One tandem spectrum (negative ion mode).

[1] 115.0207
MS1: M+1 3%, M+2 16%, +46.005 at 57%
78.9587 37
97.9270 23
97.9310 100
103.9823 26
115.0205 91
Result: Reads as inorganic or metal-containing ion. (p = 0.65). Retention 1.2 min. Collision energy 35.

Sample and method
Organism or sample type: Homo sapiens
Acquired on: Thermo Fusion Tribrid Orbitrap
Clinical group: non-IBD control
Treatment: none (non-IBD control)
Material: colon biopsy
Run details: sample source: Biopsy; chromatography: Reversed phase; ACQUITY UPLC CSH C18 (100 x 1 mm, 1.7 um); factor: Control
Title: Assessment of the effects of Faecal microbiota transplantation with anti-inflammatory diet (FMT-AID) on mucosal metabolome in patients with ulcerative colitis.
